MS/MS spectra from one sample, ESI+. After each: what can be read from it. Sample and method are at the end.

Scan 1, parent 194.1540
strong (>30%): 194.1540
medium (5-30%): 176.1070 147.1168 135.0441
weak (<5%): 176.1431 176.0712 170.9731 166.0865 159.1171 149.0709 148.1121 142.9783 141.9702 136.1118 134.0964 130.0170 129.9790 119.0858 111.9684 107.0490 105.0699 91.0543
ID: C12H20NO+; most likely C12H19NO as [M+H]+. No structure assigned. Elutes at 2.1 min.

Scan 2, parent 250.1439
strong (>30%): 250.1447 [precursor]
weak (<5%): 232.1309 219.9748 214.1241 205.1331 205.0949 204.1390 [C13H18NO+ (CH2O2 lost)] 204.1009 191.1179 191.0819 190.1228 [C12H16NO+ (C2H4O2 lost)] 188.1434 [C13H18N+ (CH2O3 lost)] 187.0968 186.1272 [C13H16N+ (CH2O2 + H2O lost)] 177.1023 176.1065 [C11H14NO+ (C3H6O2 lost)] 176.0718 146.0599 [C9H8NO+] 141.0544 [C7H9O3+] 128.0495 [C9H6N+] 111.0442 [C6H7O2+] 97.0284 [C5H5O2+]
ID: Best ion formula, uncertain: C14H20NO3+. Elutes at 2.1 min.

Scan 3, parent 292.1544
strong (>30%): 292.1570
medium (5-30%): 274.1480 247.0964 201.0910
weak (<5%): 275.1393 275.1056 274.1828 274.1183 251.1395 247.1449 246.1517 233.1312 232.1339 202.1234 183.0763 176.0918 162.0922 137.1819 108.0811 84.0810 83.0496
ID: Mass differences fit C2H7N to 247.0964, C3H9NO2 to 201.0910. Ranked ion formulas (unconfirmed): C16H22NO4+ 0.90. Top candidate: [M+H]+ of C16H21NO4. If C16H22NO4+: assigned ions: 247.0964 C14H15O4+, 232.1339 C14H18NO2+, 202.1234 C13H16NO+, 201.0910 C13H13O2+, 176.0918 C7H14NO4+, 162.0922 C10H12NO+, 108.0811 C7H10N+, 84.0810 C5H10N+, 83.0496 C5H7O+. Elutes at 2.1 min.

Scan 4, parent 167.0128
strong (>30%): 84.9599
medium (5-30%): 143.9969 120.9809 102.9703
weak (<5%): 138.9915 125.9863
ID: Reads as inorganic or metal-containing ion. Elutes at 2.2 min.

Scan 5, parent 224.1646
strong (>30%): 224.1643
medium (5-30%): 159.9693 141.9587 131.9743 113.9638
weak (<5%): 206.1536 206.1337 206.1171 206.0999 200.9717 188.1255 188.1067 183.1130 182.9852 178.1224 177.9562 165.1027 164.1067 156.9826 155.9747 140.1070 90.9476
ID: Best ion formula, uncertain: C13H22NO2+. This scan alone may not settle the call. Elutes at 2.2 min.

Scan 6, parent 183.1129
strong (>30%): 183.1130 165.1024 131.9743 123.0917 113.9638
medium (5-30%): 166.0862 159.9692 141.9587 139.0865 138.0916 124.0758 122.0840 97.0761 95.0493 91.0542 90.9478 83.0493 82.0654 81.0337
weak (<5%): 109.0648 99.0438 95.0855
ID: Best ion formula, uncertain: C9H15N2O2+. Elutes at 2.2 min.

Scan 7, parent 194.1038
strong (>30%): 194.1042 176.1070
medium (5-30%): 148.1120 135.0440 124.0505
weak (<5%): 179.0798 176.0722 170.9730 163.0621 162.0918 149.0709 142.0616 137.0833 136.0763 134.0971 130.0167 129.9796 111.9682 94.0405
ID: Best ion formula, uncertain: C8H12N5O+. This scan alone may not settle the call. Elutes at 2.3 min.

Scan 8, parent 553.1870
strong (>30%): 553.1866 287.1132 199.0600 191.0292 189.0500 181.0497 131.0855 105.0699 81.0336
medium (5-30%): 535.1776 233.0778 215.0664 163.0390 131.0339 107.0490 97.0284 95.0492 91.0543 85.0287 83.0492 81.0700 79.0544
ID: Mass differences fit H2O to 535.1776. Fragments with one fitting formula: 131.0855 C10H11+, 131.0339 C5H7O4+, 107.0490 C7H7O+, 105.0699 C8H9+, 97.0284 C5H5O2+, 95.0492 C6H7O+, 91.0543 C7H7+, 85.0287 C4H5O2+, 83.0492 C5H7O+, 81.0700 C6H9+, 81.0336 C5H5O+, 79.0544 C6H7+. Elutes at 2.3 min.

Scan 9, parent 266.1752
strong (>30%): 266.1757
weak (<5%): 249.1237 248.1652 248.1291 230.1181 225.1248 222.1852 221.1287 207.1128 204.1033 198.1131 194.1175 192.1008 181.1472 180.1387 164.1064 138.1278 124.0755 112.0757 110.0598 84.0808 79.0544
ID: Ion formula C15H24NO3+; adduct and structure open. Elutes at 2.3 min.

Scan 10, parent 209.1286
strong (>30%): 209.1284 [precursor] 191.1180 [C11H15N2O+ (H2O lost)] 84.9608
medium (5-30%): 145.0008 143.9969 120.9809 102.9703 85.9642
weak (<5%): 191.0827 177.1027 176.0943 168.1020 [C9H14NO2+ (C2H3N lost)] 164.1074 162.0793 151.0874 150.0918 148.1127 126.9903 125.9864 110.0610 103.9746
ID: Best ion formula, uncertain: C11H17N2O2+. Elutes at 2.3 min.

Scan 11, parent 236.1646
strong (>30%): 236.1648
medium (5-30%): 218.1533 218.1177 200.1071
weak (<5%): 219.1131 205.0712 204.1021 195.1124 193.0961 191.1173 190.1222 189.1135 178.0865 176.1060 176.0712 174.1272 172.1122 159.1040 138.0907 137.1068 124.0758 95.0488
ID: Best ion formula, uncertain: C14H22NO2+. Elutes at 2.3 min.

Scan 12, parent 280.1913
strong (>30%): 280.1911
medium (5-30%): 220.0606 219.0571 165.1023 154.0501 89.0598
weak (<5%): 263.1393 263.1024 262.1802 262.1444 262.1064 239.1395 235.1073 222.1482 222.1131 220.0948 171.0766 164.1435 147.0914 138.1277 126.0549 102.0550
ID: Best ion formula, uncertain: C16H26NO3+. This scan alone may not settle the call. Elutes at 2.3 min.

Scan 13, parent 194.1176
strong (>30%): 194.1175 [precursor] 176.1071 [C11H14NO+ (H2O lost)]
medium (5-30%): 149.0709 148.1121 [C10H14N+ (CH2O2 lost)] 135.0441 [C8H7O2+ (C3H9N lost)] 124.0505
weak (<5%): 176.1426 176.0703 170.9729 166.1223 166.0857 [C9H12NO2+ (C2H4 lost)] 162.0909 [C10H12NO+ (CH4O lost)] 151.0987 148.0753 146.0596 [C9H8NO+ (C2H8O lost)] 137.0829 136.0757 [C8H10NO+ (C3H6O lost)] 134.0961 [C9H12N+ (C2H4O2 lost)] 130.0171 129.9785 111.9679 107.0489
ID: C11H16NO2+; most likely C11H15NO2 as [M+H]+. No structure assigned. Elutes at 2.4 min.

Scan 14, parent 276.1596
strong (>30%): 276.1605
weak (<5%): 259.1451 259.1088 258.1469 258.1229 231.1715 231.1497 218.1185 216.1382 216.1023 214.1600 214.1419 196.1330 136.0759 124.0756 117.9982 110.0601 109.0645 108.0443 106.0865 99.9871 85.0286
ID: Best ion formula, uncertain: C16H22NO3+. Elutes at 2.4 min.

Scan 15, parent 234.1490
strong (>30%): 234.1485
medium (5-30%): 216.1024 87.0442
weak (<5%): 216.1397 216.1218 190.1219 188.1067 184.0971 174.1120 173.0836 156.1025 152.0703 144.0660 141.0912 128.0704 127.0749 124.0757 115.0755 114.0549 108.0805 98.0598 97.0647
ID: Ion formula C14H20NO2+; adduct and structure open. Elutes at 2.5 min.

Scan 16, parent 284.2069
strong (>30%): 266.1752 239.1497 [C10H23O6+ (C2H7N lost)] 133.0860 [C6H13O3+] 89.0599 [C4H9O2+]
medium (5-30%): 267.1347 177.1131
weak (<5%): 266.1444 261.0769 252.1348 248.1670 248.1293 243.0672 238.1822 224.1647 222.1136 195.1230 [C8H19O5+ (C4H11NO lost)] 169.1003 152.1070 151.0965 105.0376 100.0763 93.0707
ID: C12H30NO6+; most likely C12H26O6 as [M+NH4]+. No structure assigned. Likely class: Organooxygen compounds. Elutes at 2.5 min.
Ranked candidates for C12H26O6 [M+NH4]+: 3,6,9,12,15-Pentaoxaheptadecan-1-ol, CCOCCOCCOCCOCCOCCO, p=0.41; none of these, p=0.59

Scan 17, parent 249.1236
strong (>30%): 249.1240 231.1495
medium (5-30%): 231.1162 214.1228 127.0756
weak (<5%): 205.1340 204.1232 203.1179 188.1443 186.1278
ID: Ion formula C13H17N2O3+; adduct and structure open. Elutes at 2.5 min.

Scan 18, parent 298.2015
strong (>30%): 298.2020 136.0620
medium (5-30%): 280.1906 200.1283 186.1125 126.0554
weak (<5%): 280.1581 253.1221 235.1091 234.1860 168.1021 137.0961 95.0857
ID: Best ion formula, uncertain: C16H28NO4+. This scan alone may not settle the call. Elutes at 2.5 min.

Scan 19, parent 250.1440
strong (>30%): 250.1447 [precursor]
medium (5-30%): 232.1531 232.1337 [C14H18NO2+ (H2O lost)]
weak (<5%): 233.1293 233.0952 232.1151 232.0962 214.1227 [C14H16NO+ (2 H2O lost)] 205.1341 204.1389 [C13H18NO+ (CH2O2 lost)] 204.1217 192.1387 [C12H18NO+ (C2H2O2 lost)] 188.1437 [C13H18N+ (CH2O3 lost)] 188.1060 176.1066 [C11H14NO+ (C3H6O2 lost)] 162.0916 [C10H12NO+ (C4H8O2 lost)] 128.0791 127.0758 [C7H11O2+] 105.0703 [C8H9+] 100.0758 [C5H10NO+] 97.0284 [C5H5O2+] 84.0810 [C5H10N+]
ID: Best ion formula, uncertain: C14H20NO3+. Elutes at 2.6 min.

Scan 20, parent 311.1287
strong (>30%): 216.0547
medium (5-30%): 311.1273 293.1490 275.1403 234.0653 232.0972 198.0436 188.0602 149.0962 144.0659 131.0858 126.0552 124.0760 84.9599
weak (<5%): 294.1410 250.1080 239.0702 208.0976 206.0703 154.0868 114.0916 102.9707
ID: Fragments with one fitting formula: 149.0962 C10H13O+, 144.0659 C6H10NO3+, 131.0858 C10H11+, 126.0552 C6H8NO2+, 124.0760 C7H10NO+. Elutes at 2.6 min.

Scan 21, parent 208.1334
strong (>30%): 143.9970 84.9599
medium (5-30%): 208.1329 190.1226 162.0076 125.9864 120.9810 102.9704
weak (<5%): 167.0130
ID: Best ion formula, uncertain: C12H18NO2+. The call may need more than this one scan. Much of the strong signal is not assigned to this ion. Elutes at 2.6 min.

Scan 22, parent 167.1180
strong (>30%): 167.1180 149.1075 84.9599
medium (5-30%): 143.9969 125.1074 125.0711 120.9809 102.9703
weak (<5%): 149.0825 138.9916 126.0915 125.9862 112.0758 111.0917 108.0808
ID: C9H15N2O+; most likely C9H14N2O as [M+H]+. No structure assigned. Much of the strong signal is not assigned to this ion. Elutes at 2.7 min.

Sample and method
Source given for the study: environmental samples
Mass spectrometer: Q Exactive
Study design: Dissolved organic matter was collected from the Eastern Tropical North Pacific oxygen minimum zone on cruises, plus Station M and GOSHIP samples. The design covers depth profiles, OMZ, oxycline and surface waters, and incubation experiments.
Run details: material: dissolved organic matter from seawater (PPL extract); extract: solid phase extraction (PPL), methanol; method: C18 reverse phase, Q Exactive, positive ESI
Data set: Lab ETNP 2017 and 2018
